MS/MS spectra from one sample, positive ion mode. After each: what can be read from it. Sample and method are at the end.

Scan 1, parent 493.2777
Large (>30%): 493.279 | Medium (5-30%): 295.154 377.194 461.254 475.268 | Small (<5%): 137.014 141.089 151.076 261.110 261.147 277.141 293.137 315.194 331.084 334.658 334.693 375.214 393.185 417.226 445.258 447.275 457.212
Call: Tentative composition C25H42NaO8+. This scan alone may not settle the call. It comes off at 317 s.
Peaks: 141.089: C6H14NaO2+; 151.076: C9H11O2+; 261.110: C13H18NaO4+; 261.147: C14H22NaO3+; 277.141: C14H22NaO4+; 293.137: C14H22NaO5+; 295.154: C16H23O5+ (C9H19NaO3 lost); 315.194: C18H28NaO3+ (C7H14O5 lost); 375.214: C20H32NaO5+ (C5H10O3 lost); 377.194: C19H30NaO6+ (C6H12O2 lost); 445.258: C24H38NaO6+ (CH4O2 lost); 475.268: C25H40NaO7+ (H2O lost); 493.279: C25H42NaO8+ (precursor)

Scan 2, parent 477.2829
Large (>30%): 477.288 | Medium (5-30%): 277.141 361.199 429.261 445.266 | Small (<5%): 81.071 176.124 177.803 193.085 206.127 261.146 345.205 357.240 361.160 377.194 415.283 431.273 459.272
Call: Losses from the precursor: H2O to 459.272. Low-mass fragments fit 81.071 C6H9+. No confident formula. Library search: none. It comes off at 317 s.

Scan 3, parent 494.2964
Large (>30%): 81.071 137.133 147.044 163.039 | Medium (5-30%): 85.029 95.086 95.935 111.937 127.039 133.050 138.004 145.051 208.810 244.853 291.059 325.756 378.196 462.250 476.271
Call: C23H44NO10+; most likely C23H40O10 as [M+NH4]+. No structure assigned. This scan alone may not settle the call. It comes off at 320 s.
Peaks: 81.071: C6H9+; 85.029: C4H5O2+; 95.086: C7H11+; 127.039: C6H7O3+; 133.050: C5H9O4+; 137.133: C10H17+; 145.051: C6H9O4+; 147.044: C9H7O2+; 163.039: C9H7O3+

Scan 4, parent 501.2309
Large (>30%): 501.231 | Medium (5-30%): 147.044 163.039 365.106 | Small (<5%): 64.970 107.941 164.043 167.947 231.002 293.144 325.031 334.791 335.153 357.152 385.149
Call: Tentative composition C22H38NaO11+. This scan alone may not settle the call. It comes off at 320 s.
Peaks: 147.044: C9H7O2+; 163.039: C9H7O3+; 357.152: C15H26NaO8+ (C7H12O3 lost); 365.106: C12H22NaO11+ (C10H16 lost); 501.231: C22H38NaO11+ (precursor)

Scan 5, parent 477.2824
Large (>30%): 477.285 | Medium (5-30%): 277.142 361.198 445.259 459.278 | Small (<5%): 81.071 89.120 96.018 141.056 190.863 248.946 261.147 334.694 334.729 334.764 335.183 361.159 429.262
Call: Tentative composition C25H42NaO7+. It comes off at 321 s.
Peaks: 81.071: C6H9+; 141.056: C7H9O3+; 261.147: C14H22NaO3+; 277.142: C14H22NaO4+; 335.183: C17H28NaO5+ (C8H14O2 lost); 361.198: C19H30NaO5+ (C6H12O2 lost); 429.262: C24H38NaO5+ (CH4O2 lost); 477.285: C25H42NaO7+ (precursor)

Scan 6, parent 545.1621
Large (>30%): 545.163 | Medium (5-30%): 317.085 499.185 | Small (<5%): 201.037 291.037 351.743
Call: Tentative composition C25H30NaO12+. It comes off at 321 s.

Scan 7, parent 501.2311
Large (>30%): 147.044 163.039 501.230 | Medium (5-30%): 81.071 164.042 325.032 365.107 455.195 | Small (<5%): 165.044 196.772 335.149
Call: Tentative composition C22H38NaO11+. This scan alone may not settle the call. It comes off at 321 s.
Peaks: 81.071: C6H9+; 147.044: C9H7O2+; 163.039: C9H7O3+; 335.149: C16H24NaO6+ (C6H14O5 lost); 501.230: C22H38NaO11+ (precursor)

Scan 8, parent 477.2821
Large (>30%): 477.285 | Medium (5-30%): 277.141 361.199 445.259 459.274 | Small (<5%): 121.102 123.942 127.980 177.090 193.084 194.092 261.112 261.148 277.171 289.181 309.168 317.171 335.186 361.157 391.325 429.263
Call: C25H42NaO7+; most likely C25H42O7 as [M+Na]+. No structure assigned. It comes off at 322 s.
Peaks: 121.102: C9H13+; 177.090: C11H13O2+; 193.084: C9H14NaO3+; 261.112: C15H17O4+; 277.141: C14H22NaO4+; 289.181: C18H25O3+ (C7H17NaO4 lost); 309.168: C15H26NaO5+ (C10H16O2 lost); 317.171: C17H26NaO4+ (C8H16O3 lost); 335.186: C19H27O5+ (C6H15NaO2 lost); 361.199: C19H30NaO5+ (C6H12O2 lost); 429.263: C24H38NaO5+ (CH4O2 lost); 459.274: C25H40NaO6+ (H2O lost); 477.285: C25H42NaO7+ (precursor)

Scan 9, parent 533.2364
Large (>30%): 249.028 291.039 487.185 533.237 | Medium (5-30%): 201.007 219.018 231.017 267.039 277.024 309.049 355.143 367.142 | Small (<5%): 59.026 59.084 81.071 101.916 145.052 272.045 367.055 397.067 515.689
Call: Tentative composition C28H37O10+. This scan alone may not settle the call. Much of the strong signal is not assigned to this ion. It comes off at 322 s.

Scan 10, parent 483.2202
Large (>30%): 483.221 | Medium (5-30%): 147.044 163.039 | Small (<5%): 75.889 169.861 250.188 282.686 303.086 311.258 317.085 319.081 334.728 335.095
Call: Tentative composition C24H35O10+. This scan alone may not settle the call. It comes off at 324 s.
Peaks: 147.044: C9H7O2+; 163.039: C9H7O3+; 483.221: C24H35O10+ (precursor)

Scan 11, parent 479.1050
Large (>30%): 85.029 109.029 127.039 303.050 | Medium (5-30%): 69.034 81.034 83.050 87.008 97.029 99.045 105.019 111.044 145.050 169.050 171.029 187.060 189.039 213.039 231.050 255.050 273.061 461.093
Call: C18H23O15+; most likely C18H22O15 as [M+H]+. No structure assigned. It comes off at 329 s.
Peaks: 69.034: C4H5O+; 81.034: C5H5O+; 83.050: C5H7O+; 85.029: C4H5O2+; 87.008: C3H3O3+; 97.029: C5H5O2+; 99.045: C5H7O2+; 105.019: C3H5O4+; 109.029: C6H5O2+; 111.044: C6H7O2+; 127.039: C6H7O3+; 145.050: C6H9O4+; 169.050: C8H9O4+; 171.029: C7H7O5+; 187.060: C8H11O5+; 189.039: C7H9O6+; 213.039: C9H9O6+; 231.050: C9H11O7+; 255.050: C11H11O7+; 273.061: C11H13O8+; 303.050: C15H11O7+ (C3H12O8 lost); 461.093: C18H21O14+ (H2O lost)

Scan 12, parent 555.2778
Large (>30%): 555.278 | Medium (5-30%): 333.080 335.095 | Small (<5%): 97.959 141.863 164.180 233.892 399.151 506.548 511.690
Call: Tentative composition C26H44NaO11+. It comes off at 331 s.
Peaks: 333.080: C11H18NaO10+; 335.095: C11H20NaO10+; 555.278: C26H44NaO11+ (precursor)

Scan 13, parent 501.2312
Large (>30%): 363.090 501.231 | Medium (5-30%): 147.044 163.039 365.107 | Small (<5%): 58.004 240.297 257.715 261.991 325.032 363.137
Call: Tentative composition C22H38NaO11+. It comes off at 331 s.
Peaks: 147.044: C9H7O2+; 163.039: C9H7O3+; 363.090: C12H20NaO11+ (C10H18 lost); 501.231: C22H38NaO11+ (precursor)

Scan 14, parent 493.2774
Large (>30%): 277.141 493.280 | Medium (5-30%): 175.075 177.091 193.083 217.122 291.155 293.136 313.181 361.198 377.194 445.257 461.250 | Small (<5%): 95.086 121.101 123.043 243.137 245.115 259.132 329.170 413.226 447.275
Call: Tentative composition C25H42NaO8+. It comes off at 332 s.
Peaks: 95.086: C7H11+; 121.101: C9H13+; 123.043: C7H7O2+; 175.075: C11H11O2+; 177.091: C11H13O2+; 193.083: C9H14NaO3+; 217.122: C14H17O2+; 243.137: C16H19O2+; 245.115: C13H18NaO3+; 259.132: C14H20NaO3+; 277.141: C14H22NaO4+; 293.136: C14H22NaO5+; 361.198: C19H30NaO5+ (C6H12O3 lost); 377.194: C19H30NaO6+ (C6H12O2 lost); 445.257: C24H38NaO6+ (CH4O2 lost); 461.250: C24H38NaO7+ (CH4O lost); 493.280: C25H42NaO8+ (precursor)

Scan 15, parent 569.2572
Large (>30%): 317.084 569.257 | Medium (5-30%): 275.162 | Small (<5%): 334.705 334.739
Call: Tentative composition C26H42NaO12+. It comes off at 333 s.
Peaks: 275.162: C15H24NaO3+; 317.084: C11H18NaO9+; 569.257: C26H42NaO12+ (precursor)

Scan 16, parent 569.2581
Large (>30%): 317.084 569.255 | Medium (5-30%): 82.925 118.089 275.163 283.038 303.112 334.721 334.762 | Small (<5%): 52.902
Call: Tentative composition C26H42NaO12+. It comes off at 336 s.
Peaks: 275.163: C15H24NaO3+; 317.084: C11H18NaO9+; 569.255: C26H42NaO12+ (precursor)

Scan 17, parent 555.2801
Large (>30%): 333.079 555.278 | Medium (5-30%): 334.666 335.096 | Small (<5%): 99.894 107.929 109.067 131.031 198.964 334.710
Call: Tentative composition C26H44NaO11+. This scan alone may not settle the call. It comes off at 339 s.
Peaks: 131.031: C3H8NaO4+; 333.079: C11H18NaO10+; 555.278: C26H44NaO11+ (precursor)

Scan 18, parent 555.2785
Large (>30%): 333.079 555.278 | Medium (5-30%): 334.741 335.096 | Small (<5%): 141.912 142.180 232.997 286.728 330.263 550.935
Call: Tentative composition C26H44NaO11+. This scan alone may not settle the call. It comes off at 344 s.
Peaks: 333.079: C11H18NaO10+; 335.096: C11H20NaO10+; 555.278: C26H44NaO11+ (precursor)

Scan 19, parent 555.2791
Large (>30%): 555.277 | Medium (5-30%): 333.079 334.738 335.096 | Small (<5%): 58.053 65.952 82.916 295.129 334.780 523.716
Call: Tentative composition C26H44NaO11+. This scan alone may not settle the call. It comes off at 345 s.
Peaks: 333.079: C11H18NaO10+; 335.096: C11H20NaO10+; 555.277: C26H44NaO11+ (precursor)

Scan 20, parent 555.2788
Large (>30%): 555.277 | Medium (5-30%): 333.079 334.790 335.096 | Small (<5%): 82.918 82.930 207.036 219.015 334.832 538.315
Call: C26H44NaO11+; most likely C26H44O11 as [M+Na]+. No structure assigned. This scan alone may not settle the call. It comes off at 353 s.
Peaks: 219.015: C7H7O8+; 333.079: C11H18NaO10+; 335.096: C11H20NaO10+; 555.277: C26H44NaO11+ (precursor)

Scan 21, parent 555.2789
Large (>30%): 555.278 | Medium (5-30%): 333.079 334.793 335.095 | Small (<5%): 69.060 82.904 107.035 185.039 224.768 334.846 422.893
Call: C26H44NaO11+; most likely C26H44O11 as [M+Na]+. No structure assigned. This scan alone may not settle the call. It comes off at 353 s.
Peaks: 333.079: C11H18NaO10+; 335.095: C11H20NaO10+; 555.278: C26H44NaO11+ (precursor)

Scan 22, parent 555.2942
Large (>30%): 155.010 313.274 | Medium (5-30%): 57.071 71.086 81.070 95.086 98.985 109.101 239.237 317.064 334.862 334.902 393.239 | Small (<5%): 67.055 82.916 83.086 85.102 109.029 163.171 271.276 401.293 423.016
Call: Probably LPI 16:0, C25H49O12P, as [M+H-H2O]+. It comes off at 417 s.
Peaks: 57.071: C4H9+; 71.086: C5H11+; 81.070: C6H9+; 83.086: C6H11+; 85.102: C6H13+; 95.086: C7H11+; 98.985: H4O4P+; 109.029: C6H5O2+; 109.101: C8H13+; 155.010: C3H8O5P+; 239.237: C16H31O+; 313.274: C19H37O3+; 317.064: C9H18O10P+; 393.239: C19H38O6P+ (C6H10O5 lost)

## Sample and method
Species: Betula papyrifera
Instrument: Orbitrap Fusion
Study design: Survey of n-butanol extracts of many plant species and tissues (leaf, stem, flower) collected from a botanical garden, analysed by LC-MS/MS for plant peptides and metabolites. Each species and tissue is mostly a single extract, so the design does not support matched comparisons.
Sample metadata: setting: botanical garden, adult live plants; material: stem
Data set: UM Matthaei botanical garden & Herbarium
